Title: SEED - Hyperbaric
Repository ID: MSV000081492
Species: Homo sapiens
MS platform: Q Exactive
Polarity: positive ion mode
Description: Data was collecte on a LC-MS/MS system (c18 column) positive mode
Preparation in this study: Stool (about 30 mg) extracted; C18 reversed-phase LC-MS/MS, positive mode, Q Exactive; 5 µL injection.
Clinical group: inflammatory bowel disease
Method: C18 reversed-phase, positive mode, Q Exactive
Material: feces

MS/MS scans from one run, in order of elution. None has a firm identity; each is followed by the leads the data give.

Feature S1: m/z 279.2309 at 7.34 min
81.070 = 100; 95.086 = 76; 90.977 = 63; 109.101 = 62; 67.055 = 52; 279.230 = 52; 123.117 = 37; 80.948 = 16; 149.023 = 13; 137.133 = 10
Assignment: Low-mass fragments fit 137.133 C10H17+, 123.117 C9H15+, 109.101 C8H13+, 95.086 C7H11+, 81.070 C6H9+, 67.055 C5H7+.

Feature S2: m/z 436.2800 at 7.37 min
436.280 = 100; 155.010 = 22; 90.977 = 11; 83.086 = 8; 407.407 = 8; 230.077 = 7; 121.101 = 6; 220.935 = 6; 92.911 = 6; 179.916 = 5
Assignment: Low-mass fragments fit 121.101 C9H13+, 83.086 C6H11+.

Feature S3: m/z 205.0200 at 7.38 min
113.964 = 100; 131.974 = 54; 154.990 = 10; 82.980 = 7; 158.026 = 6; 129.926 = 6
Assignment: Reads as inorganic or metal-containing ion.

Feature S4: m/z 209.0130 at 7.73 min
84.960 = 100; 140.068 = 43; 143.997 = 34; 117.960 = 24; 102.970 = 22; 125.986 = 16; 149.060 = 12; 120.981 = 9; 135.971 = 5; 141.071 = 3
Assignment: Reads as inorganic or metal-containing ion.

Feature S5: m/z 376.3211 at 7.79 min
121.065 = 100 = C8H9O+; 138.091 = 34 = C8H12NO+; 376.322 = 19 = C24H42NO2+ precursor; 90.977 = 18; 122.068 = 3; 57.070 = 3
Assignment: [M+H]+ of C24H41NO2; probably N-[2-(4-hydroxyphenyl)ethyl]hexadecanamide, CCCCCCCCCCCCCCCC(=O)NCCc1ccc(O)cc1 or a near isomer. Class: Phenols.
Chance of each structure for C24H41NO2 [M+H]+: N-[2-(4-hydroxyphenyl)ethyl]hexadecanamide, CCCCCCCCCCCCCCCC(=O)NCCc1ccc(O)cc1, p=0.48; not listed, p=0.52

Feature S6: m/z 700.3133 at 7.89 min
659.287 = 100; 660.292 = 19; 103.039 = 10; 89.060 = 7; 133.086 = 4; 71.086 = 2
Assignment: Tentative formulas, best first: C28H50N3O17+, score 0.15. Low-mass fragments fit 103.039 C4H7O3+, 89.060 C4H9O2+.

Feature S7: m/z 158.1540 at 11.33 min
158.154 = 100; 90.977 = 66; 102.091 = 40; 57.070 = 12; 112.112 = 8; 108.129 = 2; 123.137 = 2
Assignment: C9H20NO+; most likely C9H19NO as [M+H]+. No structure assigned.

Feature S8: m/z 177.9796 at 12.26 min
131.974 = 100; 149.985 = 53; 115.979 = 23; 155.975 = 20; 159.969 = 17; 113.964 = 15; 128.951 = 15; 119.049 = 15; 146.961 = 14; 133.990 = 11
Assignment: Reads as inorganic or metal-containing ion.
